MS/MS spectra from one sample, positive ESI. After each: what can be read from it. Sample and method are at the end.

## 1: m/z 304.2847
strong (>30%): 113.0597 [C6H9O2+] 122.0812 [C4H12NO3+] 304.2849 [C17H38NO3+ (precursor)]
medium (5-30%): 85.1013 [C6H13+] 86.0602 [C4H8NO+]
weak (<5%): 81.0701 88.0758 [C4H10NO+] 93.0699 95.0854 99.0440 101.0596 104.0706 107.0855 111.0441 118.0863 [C5H12NO2+] 123.1169 129.0546 135.0806 135.1168 147.0653 153.1275 163.0759 167.1067 195.1013 211.0886 227.1276 256.2637 [C16H34NO+] 269.1785
ID: Tentative composition C17H38NO3+. tR 529 s.
Candidates for C17H37NO3 [M+H]+, with the chance of each: N,N-bis(2-hydroxyethyl)tridecan-1-amine oxide, CCCCCCCCCCCCC[N+]([O-])(CCO)CCO 0.44; none of these 0.56

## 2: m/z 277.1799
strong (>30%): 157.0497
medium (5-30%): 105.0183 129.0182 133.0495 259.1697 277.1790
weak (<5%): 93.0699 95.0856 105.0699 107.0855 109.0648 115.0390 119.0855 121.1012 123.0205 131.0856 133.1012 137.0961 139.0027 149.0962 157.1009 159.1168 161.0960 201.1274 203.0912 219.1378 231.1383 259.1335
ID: Tentative composition C17H25O3+. Some main peaks are unassigned, so the spectrum may be mixed. tR 506 s.

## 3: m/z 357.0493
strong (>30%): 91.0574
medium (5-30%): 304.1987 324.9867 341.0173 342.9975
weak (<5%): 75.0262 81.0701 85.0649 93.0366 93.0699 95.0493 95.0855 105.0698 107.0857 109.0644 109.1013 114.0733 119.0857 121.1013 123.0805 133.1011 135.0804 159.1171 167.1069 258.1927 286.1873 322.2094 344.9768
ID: Ranked ion formulas (unconfirmed): C15H18ClN2O2S2+ 0.14. tR 510 s.

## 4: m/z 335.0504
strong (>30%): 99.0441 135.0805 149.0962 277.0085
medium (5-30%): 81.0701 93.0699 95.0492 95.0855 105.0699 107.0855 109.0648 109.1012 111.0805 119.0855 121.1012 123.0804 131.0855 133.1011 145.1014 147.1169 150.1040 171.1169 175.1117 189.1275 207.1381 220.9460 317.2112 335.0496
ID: Tentative composition C26H7O+. May be an in-source fragment. Some main peaks are unassigned, so the spectrum may be mixed. tR 500 s.

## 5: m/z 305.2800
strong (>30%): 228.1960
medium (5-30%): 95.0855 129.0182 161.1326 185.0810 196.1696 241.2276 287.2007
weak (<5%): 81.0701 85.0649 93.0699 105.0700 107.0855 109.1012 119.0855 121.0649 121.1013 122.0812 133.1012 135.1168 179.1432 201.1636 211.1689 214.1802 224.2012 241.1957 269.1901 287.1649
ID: By mass alone: 95.0855 C7H11+. tR 520 s.

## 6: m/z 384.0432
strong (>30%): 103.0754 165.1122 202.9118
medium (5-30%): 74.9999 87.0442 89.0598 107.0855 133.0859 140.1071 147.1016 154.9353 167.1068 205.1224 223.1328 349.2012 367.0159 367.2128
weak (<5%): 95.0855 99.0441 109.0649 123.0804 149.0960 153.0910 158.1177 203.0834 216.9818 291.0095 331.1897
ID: By mass alone: 167.1068 C10H15O2+, 165.1122 C7H17O4+, 147.1016 C7H15O3+, 140.1071 C8H14NO+, 133.0859 C6H13O3+, 107.0855 C8H11+, 103.0754 C5H11O2+, 89.0598 C4H9O2+, 87.0442 C4H7O2+. Ranked ion formulas (unconfirmed): C14H20Cl2NO5S+ 0.13. tR 496 s.

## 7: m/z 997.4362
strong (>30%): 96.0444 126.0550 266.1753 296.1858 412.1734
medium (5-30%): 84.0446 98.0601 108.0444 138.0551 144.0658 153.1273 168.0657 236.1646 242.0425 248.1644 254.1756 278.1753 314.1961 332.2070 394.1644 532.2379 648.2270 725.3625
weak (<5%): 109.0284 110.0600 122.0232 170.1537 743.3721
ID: By mass alone: 168.0657 C8H10NO3+, 153.1273 C10H17O+, 144.0658 C6H10NO3+, 138.0551 C7H8NO2+, 126.0550 C6H8NO2+, 108.0444 C6H6NO+, 98.0601 C5H8NO+, 96.0444 C5H6NO+, 84.0446 C4H6NO+. Often a marker: 84.0446 (glutamate or glutamine fragment); isomers are possible. tR 510 s.

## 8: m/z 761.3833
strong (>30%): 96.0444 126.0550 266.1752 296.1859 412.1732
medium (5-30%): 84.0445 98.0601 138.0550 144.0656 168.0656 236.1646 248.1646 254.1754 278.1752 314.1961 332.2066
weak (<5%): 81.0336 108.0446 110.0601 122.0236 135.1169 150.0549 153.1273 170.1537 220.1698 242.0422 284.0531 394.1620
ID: By mass alone: 168.0656 C8H10NO3+, 144.0656 C6H10NO3+, 138.0550 C7H8NO2+, 126.0550 C6H8NO2+, 98.0601 C5H8NO+, 96.0444 C5H6NO+, 84.0445 C4H6NO+. tR 520 s.

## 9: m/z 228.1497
strong (>30%): 81.0700 [C6H9+] 83.0856 [C6H11+] 95.0855 [C7H11+] 109.1011 [C8H13+] 175.1480 193.1586
medium (5-30%): 79.0544 [C6H7+] 85.0649 91.0542 [C7H7+] 93.0699 [C7H9+] 97.0648 97.1011 [C7H13+] 105.0698 [C8H9+] 107.0855 [C8H11+] 111.0804 119.0855 [C9H11+] 121.1011 [C9H13+] 123.1167 [C9H15+] 133.1011 [C10H13+] 135.1167 [C10H15+] 137.0960 147.1168 [C11H15+] 149.1325 151.1481 211.1693
weak (<5%): 111.1168 [C8H15+] 123.0804 228.1502 [C14H18N3+ (precursor)]
ID: Tentative composition C14H18N3+. tR 501 s.

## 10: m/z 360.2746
strong (>30%): 107.0855 [C8H11+] 143.1068 [C8H15O2+] 153.0911 [C9H13O2+] 167.1068 [C10H15O2+] 185.1175 [C10H17O3+] 226.2167 [C14H28NO+] 227.2202
medium (5-30%): 81.0700 [C6H9+] 85.0650 [C5H9O+] 93.0701 [C7H9+] 95.0492 [C6H7O+] 95.0856 [C7H11+] 97.0650 [C6H9O+] 99.0440 [C5H7O2+] 109.0649 [C7H9O+] 109.1013 [C8H13+] 111.0805 [C7H11O+] 116.0710 121.1012 [C9H13+] 125.0962 [C8H13O+] 127.0755 [C7H11O2+] 135.0807 [C9H11O+] 149.0960 [C10H13O+] 151.0758 [C9H11O2+] 155.1068 [C9H15O2+] 165.0919 [C10H13O2+] 171.1018 [C9H15O3+] 181.0861 [C10H13O3+]
ID: Tentative composition C19H38NO5+. tR 527 s.

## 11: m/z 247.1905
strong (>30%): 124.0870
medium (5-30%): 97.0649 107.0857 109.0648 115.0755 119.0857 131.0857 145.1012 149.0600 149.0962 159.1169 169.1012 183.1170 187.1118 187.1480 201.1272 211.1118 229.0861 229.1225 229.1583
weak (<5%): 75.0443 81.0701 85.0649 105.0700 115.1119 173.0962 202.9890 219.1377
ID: Tentative composition C13H27O4+. This ion alone may not settle the call. tR 525 s.

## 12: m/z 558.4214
strong (>30%): 117.0910 [C6H13O2+] 175.1330 [C9H19O3+]
medium (5-30%): 99.0805 [C6H11O+] 115.0755 [C6H11O2+] 233.1749 [C12H25O4+]
weak (<5%): 81.0701 87.0441 89.0598 93.0700 95.0493 97.0649 [C6H9O+] 99.0442 101.0961 [C6H13O+] 105.0699 107.0855 109.0647 133.0856 135.1018 157.1223 159.1380 251.1856 291.2172 [C15H31O5+] 309.2279 349.2582 447.3484 541.3957
ID: Tentatively PPG (9), CC(O)COC(C)COC(C)COC(C)COC(C)COC(C)COC(C)COC(C)COC(C)CO (C27H56O10, [M+NH4]+). Likely class: Organooxygen compounds. tR 518 s.
Candidates for C27H56O10 [M+NH4]+, with the chance of each: PPG (9), CC(O)COC(C)COC(C)COC(C)COC(C)COC(C)COC(C)COC(C)COC(C)CO 0.67; none of these 0.33

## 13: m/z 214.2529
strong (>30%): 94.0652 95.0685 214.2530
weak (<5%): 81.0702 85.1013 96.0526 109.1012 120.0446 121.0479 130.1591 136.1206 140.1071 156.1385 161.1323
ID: Composition C14H32N+; not identified further. tR 504 s.

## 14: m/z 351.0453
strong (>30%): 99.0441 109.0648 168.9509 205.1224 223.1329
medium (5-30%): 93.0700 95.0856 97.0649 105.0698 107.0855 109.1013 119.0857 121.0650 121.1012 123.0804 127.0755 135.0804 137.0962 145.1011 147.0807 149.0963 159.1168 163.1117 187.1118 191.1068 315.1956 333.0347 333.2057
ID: Neutral losses: H2O to 333.0347. By mass alone: 149.0963 C10H13O+, 145.1011 C11H13+, 137.0962 C9H13O+, 135.0804 C9H11O+, 127.0755 C7H11O2+, 123.0804 C8H11O+, 121.1012 C9H13+, 121.0650 C8H9O+, 119.0857 C9H11+, 109.1013 C8H13+, 109.0648 C7H9O+, 107.0855 C8H11+, 105.0698 C8H9+, 99.0441 C5H7O2+, 97.0649 C6H9O+, 95.0856 C7H11+, 93.0700 C7H9+. tR 498 s.

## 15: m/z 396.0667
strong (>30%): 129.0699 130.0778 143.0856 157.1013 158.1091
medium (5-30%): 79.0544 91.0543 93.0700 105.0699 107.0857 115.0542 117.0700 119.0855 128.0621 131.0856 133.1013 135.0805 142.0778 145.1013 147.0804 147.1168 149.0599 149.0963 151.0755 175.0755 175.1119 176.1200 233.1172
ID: By mass alone: 157.1013 C12H13+, 151.0755 C9H11O2+, 149.0963 C10H13O+, 147.1168 C11H15+, 145.1013 C11H13+, 143.0856 C11H11+, 135.0805 C9H11O+, 133.1013 C10H13+, 131.0856 C10H11+, 129.0699 C10H9+, 119.0855 C9H11+, 117.0700 C9H9+, 115.0542 C9H7+, 107.0857 C8H11+, 105.0699 C8H9+, 93.0700 C7H9+, 91.0543 C7H7+, 79.0544 C6H7+. Often a marker: 91.0543 (benzyl or tropylium); isomers are possible. Ranked ion formulas (unconfirmed): C11H20NNaO11P+ 0.41; C18H19ClNO5S+ 0.10. tR 521 s.

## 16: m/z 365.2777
strong (>30%): 126.0527 [C4H9NNaO2+] 240.2324 [C15H30NO+] 262.2144 [C15H29NNaO+] 307.2722 [C17H36N2NaO+] 365.2774 [C19H38N2NaO3+ (precursor)]
medium (5-30%): 107.0856 [C8H11+] 111.0805 [C7H11O+] 121.1012 [C9H13+] 125.0963 [C8H13O+]
weak (<5%): 81.0701 [C6H9+] 85.0650 [C5H9O+] 93.0700 [C7H9+] 95.0491 [C6H7O+] 95.0857 [C7H11+] 97.0647 [C6H9O+] 99.0443 [C5H7O2+] 105.0700 [C8H9+] 109.0650 [C7H9O+] 109.1010 [C8H13+] 119.0855 [C9H11+] 123.0805 [C8H11O+] 133.1009 [C10H13+] 135.0803 [C9H11O+] 149.0966 [C10H13O+] 153.0912 [C9H13O2+] 159.1168 [C12H15+] 329.1747 347.1841
ID: [M+Na]+ of C19H38N2O3; probably Lauramidopropyl betaine, CCCCCCCCCCCC(=O)NCCC[N+](C)(C)CC(=O)[O-] or a near isomer. Likely class: Carboxylic acids and derivatives. tR 517 s.
Candidates for C19H38N2O3 [M+Na]+, with the chance of each: Lauramidopropyl betaine, CCCCCCCCCCCC(=O)NCCC[N+](C)(C)CC(=O)[O-] 0.88; none of these 0.12

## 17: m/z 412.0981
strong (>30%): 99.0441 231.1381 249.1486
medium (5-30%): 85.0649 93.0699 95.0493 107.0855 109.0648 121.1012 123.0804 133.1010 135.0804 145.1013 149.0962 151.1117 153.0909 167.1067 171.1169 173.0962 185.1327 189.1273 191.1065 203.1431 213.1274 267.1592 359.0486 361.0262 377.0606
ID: Neutral losses: H2O + NH3 to 377.0606. By mass alone: 171.1169 C13H15+, 167.1067 C10H15O2+, 153.0909 C9H13O2+, 151.1117 C10H15O+, 149.0962 C10H13O+, 145.1013 C11H13+, 135.0804 C9H11O+, 133.1010 C10H13+, 123.0804 C8H11O+, 121.1012 C9H13+, 109.0648 C7H9O+, 107.0855 C8H11+, 99.0441 C5H7O2+, 95.0493 C6H7O+, 93.0699 C7H9+, 85.0649 C5H9O+. Ranked ion formulas (unconfirmed): C19H23ClNO5S+ 0.16. tR 508 s.

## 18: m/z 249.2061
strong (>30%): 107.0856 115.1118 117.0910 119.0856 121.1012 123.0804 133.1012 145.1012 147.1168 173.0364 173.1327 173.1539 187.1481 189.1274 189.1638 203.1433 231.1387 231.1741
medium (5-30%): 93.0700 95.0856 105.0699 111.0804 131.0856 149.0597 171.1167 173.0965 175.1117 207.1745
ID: Likely formula C13H28O4 ([M+H]+, ion C13H29O4+). tR 512 s.

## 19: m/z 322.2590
strong (>30%): 113.0597 [C6H9O2+] 171.1382 [C10H19O2+] 287.1651
medium (5-30%): 81.0701 [C6H9+] 83.0493 [C5H7O+] 93.0699 [C7H9+] 95.0855 [C7H11+] 97.0648 [C6H9O+] 97.1011 [C7H13+] 105.0700 [C8H9+] 107.0855 [C8H11+] 109.1014 [C8H13+] 117.0547 [C5H9O3+] 119.0857 [C9H11+] 121.0647 [C8H9O+] 121.1010 [C9H13+] 125.0962 [C8H13O+] 129.0182 141.0908 [C8H13O2+] 143.1068 [C8H15O2+] 163.1328 [C8H19O3+] 185.0811 199.1694 241.1590 259.1703 269.1538 304.1992 305.1753
ID: Likely formula C16H32O5 ([M+NH4]+, ion C16H36NO5+). This scan alone may not settle the call. tR 528 s.

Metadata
Source given for the study: environmental samples
Instrument: Q Exactive
Study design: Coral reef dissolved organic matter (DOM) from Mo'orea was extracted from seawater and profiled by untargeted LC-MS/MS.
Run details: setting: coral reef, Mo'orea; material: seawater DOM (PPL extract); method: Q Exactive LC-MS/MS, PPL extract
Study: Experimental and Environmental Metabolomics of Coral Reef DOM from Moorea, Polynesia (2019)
